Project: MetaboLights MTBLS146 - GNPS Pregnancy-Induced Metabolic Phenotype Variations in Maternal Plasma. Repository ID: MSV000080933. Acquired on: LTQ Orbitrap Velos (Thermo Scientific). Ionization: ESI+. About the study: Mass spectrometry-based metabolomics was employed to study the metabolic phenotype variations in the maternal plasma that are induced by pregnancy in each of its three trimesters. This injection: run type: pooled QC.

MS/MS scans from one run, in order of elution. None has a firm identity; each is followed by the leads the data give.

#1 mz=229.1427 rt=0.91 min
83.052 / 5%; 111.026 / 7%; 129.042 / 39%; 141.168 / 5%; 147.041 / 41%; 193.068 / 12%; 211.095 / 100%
Tentative composition C12H21O4+. A better scan would help confirm this. Much of the strong signal is not assigned to this ion.

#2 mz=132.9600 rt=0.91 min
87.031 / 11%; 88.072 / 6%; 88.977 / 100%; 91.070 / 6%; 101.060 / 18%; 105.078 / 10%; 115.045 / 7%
Reads as inorganic or metal-containing ion. A better scan would help confirm this.

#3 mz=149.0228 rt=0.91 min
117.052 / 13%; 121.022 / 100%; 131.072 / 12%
Tentative composition C8H5O3+. A better scan would help confirm this. Much of the strong signal is not assigned to this ion.

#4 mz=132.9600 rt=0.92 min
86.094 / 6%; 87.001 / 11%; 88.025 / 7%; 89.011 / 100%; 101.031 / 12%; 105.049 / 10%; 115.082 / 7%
Reads as inorganic or metal-containing ion. A better scan would help confirm this.

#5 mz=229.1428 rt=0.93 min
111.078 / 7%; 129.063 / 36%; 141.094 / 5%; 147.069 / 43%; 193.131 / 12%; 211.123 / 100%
Tentative composition C12H21O4+. A better scan would help confirm this. Much of the strong signal is not assigned to this ion.

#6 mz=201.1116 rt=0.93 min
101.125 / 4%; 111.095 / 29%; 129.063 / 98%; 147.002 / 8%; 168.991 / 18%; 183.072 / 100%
Tentative composition C10H17O4+. A better scan would help confirm this. Much of the strong signal is not assigned to this ion.

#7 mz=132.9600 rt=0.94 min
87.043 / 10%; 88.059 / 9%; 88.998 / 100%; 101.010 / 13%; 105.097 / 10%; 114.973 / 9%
Reads as inorganic or metal-containing ion. A better scan would help confirm this.

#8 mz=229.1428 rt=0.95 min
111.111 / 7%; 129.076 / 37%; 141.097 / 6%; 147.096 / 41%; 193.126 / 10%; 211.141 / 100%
The ion is C12H21O4+. A better scan would help confirm this. Much of the strong signal is not assigned to this ion.

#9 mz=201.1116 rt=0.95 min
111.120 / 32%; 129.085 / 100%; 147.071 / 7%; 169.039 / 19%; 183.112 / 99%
Tentative composition C10H17O4+. A better scan would help confirm this. Much of the strong signal is not assigned to this ion.

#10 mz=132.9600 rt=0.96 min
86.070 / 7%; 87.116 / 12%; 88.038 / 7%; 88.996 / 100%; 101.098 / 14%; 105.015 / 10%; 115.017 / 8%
Reads as inorganic or metal-containing ion. A better scan would help confirm this.

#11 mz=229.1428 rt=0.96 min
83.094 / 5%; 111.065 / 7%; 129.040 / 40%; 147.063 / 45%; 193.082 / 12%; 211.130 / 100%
Tentative composition C12H21O4+. A better scan would help confirm this.

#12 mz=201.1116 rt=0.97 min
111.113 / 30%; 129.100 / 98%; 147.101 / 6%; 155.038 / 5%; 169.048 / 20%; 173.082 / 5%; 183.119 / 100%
Tentative composition C10H17O4+. A better scan would help confirm this. Much of the strong signal is not assigned to this ion.

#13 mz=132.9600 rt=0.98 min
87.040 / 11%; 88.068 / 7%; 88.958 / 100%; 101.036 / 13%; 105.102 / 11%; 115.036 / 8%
Reads as inorganic or metal-containing ion. A better scan would help confirm this.

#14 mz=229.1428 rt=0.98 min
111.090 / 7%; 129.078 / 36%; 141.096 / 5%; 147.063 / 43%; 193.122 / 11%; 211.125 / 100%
Tentative composition C12H21O4+. A better scan would help confirm this. Much of the strong signal is not assigned to this ion.

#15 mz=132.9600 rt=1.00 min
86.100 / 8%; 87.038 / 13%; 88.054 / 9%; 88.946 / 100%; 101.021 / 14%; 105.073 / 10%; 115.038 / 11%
Reads as inorganic or metal-containing ion. A better scan would help confirm this.

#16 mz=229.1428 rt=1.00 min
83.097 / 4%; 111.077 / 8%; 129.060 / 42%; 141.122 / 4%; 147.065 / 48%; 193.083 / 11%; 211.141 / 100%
Tentative composition C12H21O4+. A better scan would help confirm this. Much of the strong signal is not assigned to this ion.

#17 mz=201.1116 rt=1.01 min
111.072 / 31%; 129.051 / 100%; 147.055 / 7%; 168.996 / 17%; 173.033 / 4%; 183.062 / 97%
Tentative composition C10H17O4+. A better scan would help confirm this. Much of the strong signal is not assigned to this ion.

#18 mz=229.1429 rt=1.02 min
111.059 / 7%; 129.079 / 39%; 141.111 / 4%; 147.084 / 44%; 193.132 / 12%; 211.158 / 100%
The ion is C12H21O4+. A better scan would help confirm this. Much of the strong signal is not assigned to this ion.

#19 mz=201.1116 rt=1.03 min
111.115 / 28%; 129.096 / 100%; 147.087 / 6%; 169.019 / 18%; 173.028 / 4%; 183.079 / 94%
Tentative composition C10H17O4+. A better scan would help confirm this. Much of the strong signal is not assigned to this ion.

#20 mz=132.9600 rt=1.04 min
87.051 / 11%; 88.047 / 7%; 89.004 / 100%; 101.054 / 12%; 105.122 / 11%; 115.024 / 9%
Reads as inorganic or metal-containing ion. A better scan would help confirm this.

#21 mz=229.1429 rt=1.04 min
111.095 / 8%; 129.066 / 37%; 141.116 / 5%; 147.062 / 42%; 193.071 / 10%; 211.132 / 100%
Tentative composition C12H21O4+. A better scan would help confirm this.
Assigned peaks: 211.132: C12H19O3+ loss of H2O

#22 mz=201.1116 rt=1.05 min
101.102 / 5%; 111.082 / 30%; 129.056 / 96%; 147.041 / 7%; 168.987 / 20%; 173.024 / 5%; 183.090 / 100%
Tentative composition C10H17O4+. A better scan would help confirm this.
Assigned peaks: 111.082: C7H11O+ loss of C3H6O3 | 129.056: C6H9O3+ loss of C4H8O

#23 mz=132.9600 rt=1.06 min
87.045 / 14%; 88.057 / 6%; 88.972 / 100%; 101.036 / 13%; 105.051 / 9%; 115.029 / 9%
Reads as inorganic or metal-containing ion. A better scan would help confirm this.

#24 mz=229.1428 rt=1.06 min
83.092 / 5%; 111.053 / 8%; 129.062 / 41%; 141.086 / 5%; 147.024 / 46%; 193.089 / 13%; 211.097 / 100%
Tentative composition C12H21O4+. A better scan would help confirm this. Much of the strong signal is not assigned to this ion.

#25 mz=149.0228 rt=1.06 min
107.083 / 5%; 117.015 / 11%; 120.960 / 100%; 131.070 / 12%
Tentative composition C8H5O3+. A better scan would help confirm this. Much of the strong signal is not assigned to this ion.

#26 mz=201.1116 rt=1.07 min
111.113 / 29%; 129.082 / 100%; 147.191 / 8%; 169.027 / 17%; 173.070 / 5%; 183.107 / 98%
Tentative composition C10H17O4+. A better scan would help confirm this. Much of the strong signal is not assigned to this ion.

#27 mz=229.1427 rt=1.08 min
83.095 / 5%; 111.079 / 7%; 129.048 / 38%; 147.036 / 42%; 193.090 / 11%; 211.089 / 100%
Tentative composition C12H21O4+. A better scan would help confirm this. Much of the strong signal is not assigned to this ion.

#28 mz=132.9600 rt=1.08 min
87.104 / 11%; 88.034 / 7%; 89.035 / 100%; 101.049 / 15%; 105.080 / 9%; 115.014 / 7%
Reads as inorganic or metal-containing ion. A better scan would help confirm this.

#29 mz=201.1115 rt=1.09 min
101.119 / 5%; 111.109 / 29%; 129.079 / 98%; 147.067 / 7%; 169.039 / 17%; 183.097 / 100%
Tentative composition C10H17O4+. A better scan would help confirm this. Much of the strong signal is not assigned to this ion.
